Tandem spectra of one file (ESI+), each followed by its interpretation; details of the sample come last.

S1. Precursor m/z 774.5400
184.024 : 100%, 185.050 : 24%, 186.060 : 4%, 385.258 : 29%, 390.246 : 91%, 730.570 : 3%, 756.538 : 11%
Best ion formula, uncertain: C45H77NO7P+. This scan alone may not settle the call. Eluted at 20.0 min.

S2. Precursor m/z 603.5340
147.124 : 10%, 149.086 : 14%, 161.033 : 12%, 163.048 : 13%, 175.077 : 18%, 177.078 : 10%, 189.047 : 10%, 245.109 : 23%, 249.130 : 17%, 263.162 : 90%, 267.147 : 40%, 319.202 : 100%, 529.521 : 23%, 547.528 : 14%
Ion formula C39H71O4+; adduct and structure open. This scan alone may not settle the call. Some main peaks are unassigned, so the spectrum may be mixed. Eluted at 17.1 min.

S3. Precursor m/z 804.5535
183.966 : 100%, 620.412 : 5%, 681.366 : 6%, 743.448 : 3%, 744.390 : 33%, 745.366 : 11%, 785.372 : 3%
Best ion formula, uncertain: C46H79NO8P+. This scan alone may not settle the call. Eluted at 16.5 min.

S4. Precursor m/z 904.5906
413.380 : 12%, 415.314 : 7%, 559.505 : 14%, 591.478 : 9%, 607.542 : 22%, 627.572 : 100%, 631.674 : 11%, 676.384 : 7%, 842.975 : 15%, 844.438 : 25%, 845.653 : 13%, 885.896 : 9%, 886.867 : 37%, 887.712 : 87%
Tentatively the lipid PI 38:4 (C47H83O13P, [M+NH4]+). Some main peaks are unassigned, so the spectrum may be mixed. Eluted at 17.0 min.

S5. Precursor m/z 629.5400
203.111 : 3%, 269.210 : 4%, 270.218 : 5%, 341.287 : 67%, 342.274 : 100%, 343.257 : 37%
Best ion formula, uncertain: C41H71O4+. What was isolated is the M+2 isotope of that ion. Eluted at 17.1 min.

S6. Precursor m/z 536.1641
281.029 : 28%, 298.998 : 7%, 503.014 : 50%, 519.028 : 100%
Likely siloxane background ion. This scan alone may not settle the call. Eluted at 18.5 min.

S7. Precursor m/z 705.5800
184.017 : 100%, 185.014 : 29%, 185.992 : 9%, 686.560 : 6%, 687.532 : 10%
Best ion formula, uncertain: C40H82O7P+. This scan alone may not settle the call. Eluted at 18.4 min.

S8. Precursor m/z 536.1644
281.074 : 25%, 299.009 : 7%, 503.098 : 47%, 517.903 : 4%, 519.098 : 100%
Likely siloxane background ion. This scan alone may not settle the call. Eluted at 18.6 min.

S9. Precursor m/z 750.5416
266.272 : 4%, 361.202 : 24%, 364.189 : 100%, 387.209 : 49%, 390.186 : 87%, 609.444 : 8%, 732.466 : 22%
Best ion formula, uncertain: C43H77NO7P+. This scan alone may not settle the call. Eluted at 20.3 min.
Peak formulas, by exact mass: 387.209 = C23H32O3P+ | 364.189 = C16H31NO6P+

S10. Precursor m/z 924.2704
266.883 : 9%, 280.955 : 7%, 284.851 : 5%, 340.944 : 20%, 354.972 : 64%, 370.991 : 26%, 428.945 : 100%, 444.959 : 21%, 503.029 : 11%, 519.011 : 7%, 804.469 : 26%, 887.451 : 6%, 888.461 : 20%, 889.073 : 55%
Likely siloxane background ion. This scan alone may not settle the call. Eluted at 17.6 min.

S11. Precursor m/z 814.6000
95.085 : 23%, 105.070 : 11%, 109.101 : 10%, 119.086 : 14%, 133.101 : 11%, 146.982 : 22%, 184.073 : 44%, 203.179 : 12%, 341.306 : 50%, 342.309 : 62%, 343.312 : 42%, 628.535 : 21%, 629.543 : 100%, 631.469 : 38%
Low-mass fragments fit 133.101 C10H13+, 119.086 C9H11+, 109.101 C8H13+, 105.070 C8H9+, 95.085 C7H11+. Eluted at 17.2 min.

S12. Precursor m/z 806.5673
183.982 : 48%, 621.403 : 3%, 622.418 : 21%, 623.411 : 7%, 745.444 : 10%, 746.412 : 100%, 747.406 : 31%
Best ion formula, uncertain: C46H81NO8P+. This scan alone may not settle the call. Some main peaks are unassigned, so the spectrum may be mixed. Eluted at 17.7 min.

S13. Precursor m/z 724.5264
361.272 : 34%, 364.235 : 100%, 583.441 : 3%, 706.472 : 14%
Ion formula C41H75NO7P+; adduct and structure open. Eluted at 20.1 min.

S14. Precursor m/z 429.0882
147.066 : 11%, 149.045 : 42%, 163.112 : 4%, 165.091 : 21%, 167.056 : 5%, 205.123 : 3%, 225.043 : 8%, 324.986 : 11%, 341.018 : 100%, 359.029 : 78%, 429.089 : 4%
Likely siloxane background ion. Eluted at 16.3 min.

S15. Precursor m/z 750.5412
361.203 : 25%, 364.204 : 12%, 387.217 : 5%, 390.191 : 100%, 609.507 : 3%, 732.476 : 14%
Best ion formula, uncertain: C43H77NO7P+. This scan alone may not settle the call. Eluted at 20.4 min.

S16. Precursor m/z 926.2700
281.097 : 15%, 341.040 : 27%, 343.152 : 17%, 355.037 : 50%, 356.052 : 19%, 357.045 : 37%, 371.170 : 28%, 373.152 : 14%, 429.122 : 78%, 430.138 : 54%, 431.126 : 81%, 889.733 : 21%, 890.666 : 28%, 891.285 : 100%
Likely siloxane background ion. This scan alone may not settle the call. Eluted at 17.4 min.

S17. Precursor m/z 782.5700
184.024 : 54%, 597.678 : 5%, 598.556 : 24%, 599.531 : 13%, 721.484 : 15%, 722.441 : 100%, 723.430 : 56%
Ion formula C44H81NO8P+; adduct and structure open. This scan alone may not settle the call. Some main peaks are unassigned, so the spectrum may be mixed. Eluted at 19.1 min.

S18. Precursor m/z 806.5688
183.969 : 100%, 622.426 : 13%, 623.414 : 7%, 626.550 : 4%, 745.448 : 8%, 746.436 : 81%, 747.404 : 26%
Ion formula C46H81NO8P+; adduct and structure open. This scan alone may not settle the call. Some main peaks are unassigned, so the spectrum may be mixed. Eluted at 18.0 min.

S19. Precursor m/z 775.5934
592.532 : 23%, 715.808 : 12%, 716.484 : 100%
Best ion formula, uncertain: C42H84N2O8P+. Some main peaks are unassigned, so the spectrum may be mixed. Eluted at 19.5 min.

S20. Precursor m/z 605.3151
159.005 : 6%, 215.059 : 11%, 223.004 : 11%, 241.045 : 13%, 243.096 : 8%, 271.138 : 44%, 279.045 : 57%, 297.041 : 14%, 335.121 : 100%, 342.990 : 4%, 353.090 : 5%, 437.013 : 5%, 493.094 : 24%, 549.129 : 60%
Ion formula C33H51O6P2+; adduct and structure open. This scan alone may not settle the call. Some main peaks are unassigned, so the spectrum may be mixed. Eluted at 20.0 min.

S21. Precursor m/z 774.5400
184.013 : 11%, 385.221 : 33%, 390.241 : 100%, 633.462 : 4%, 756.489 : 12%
Ion formula C45H77NO7P+; adduct and structure open. This scan alone may not settle the call. Eluted at 19.8 min.
Peak formulas, by exact mass: 390.241 = C19H37NO5P+

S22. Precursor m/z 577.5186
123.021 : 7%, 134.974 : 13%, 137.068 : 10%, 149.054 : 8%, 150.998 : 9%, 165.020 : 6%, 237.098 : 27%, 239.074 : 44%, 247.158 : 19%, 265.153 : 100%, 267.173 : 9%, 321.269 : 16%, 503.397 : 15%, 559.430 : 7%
Ion formula C37H69O4+; adduct and structure open. This scan alone may not settle the call. Some main peaks are unassigned, so the spectrum may be mixed. Eluted at 16.7 min.

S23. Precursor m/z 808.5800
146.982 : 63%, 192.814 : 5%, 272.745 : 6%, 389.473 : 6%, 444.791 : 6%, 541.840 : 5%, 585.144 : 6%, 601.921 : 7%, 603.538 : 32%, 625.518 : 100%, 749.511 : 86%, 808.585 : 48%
Best ion formula, uncertain: C44H84NNaO8P+. Eluted at 20.9 min.
Peak formulas, by exact mass: 808.585 = precursor | 749.511 = C41H75NaO8P+ loss of C3H9N | 146.982 = C2H5NaO4P+

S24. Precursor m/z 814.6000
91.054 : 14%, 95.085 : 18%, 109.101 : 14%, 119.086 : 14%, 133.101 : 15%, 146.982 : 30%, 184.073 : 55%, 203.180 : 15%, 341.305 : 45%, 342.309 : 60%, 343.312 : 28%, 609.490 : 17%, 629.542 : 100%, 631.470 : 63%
Low-mass fragments fit 133.101 C10H13+, 119.086 C9H11+, 109.101 C8H13+, 95.085 C7H11+, 91.054 C7H7+. Eluted at 17.3 min.

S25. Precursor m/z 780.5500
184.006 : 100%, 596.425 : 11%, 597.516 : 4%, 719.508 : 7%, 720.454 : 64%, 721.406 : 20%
Ion formula C44H79NO8P+; adduct and structure open. This scan alone may not settle the call. Eluted at 17.7 min.

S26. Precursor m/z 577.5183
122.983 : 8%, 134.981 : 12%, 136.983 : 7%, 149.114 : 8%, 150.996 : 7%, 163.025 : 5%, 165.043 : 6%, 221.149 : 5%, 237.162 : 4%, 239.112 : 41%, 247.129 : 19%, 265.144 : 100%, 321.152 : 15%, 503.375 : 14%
Ion formula C37H69O4+; adduct and structure open. This scan alone may not settle the call. Eluted at 16.6 min.

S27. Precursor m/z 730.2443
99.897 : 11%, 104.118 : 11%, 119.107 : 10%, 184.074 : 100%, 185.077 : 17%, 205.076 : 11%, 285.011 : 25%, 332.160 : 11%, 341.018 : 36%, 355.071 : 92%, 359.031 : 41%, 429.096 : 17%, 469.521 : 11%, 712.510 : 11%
Likely siloxane background ion. This scan alone may not settle the call. Eluted at 16.2 min.

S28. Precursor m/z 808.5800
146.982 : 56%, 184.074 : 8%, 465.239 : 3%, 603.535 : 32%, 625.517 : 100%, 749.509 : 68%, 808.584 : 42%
Best ion formula, uncertain: C44H84NNaO8P+. Eluted at 21.1 min.
Peak formulas, by exact mass: 808.584 = precursor | 749.509 = C41H75NaO8P+ loss of C3H9N | 146.982 = C2H5NaO4P+

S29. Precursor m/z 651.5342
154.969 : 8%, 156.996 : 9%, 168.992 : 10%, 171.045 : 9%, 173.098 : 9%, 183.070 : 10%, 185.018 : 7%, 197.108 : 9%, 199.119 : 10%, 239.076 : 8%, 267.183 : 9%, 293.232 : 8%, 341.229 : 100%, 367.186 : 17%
Ion formula C43H71O4+; adduct and structure open. This scan alone may not settle the call. Eluted at 16.5 min.

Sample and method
Organism or sample type: Homo sapiens
Mass spectrometer: LTQ Velos ETD
Study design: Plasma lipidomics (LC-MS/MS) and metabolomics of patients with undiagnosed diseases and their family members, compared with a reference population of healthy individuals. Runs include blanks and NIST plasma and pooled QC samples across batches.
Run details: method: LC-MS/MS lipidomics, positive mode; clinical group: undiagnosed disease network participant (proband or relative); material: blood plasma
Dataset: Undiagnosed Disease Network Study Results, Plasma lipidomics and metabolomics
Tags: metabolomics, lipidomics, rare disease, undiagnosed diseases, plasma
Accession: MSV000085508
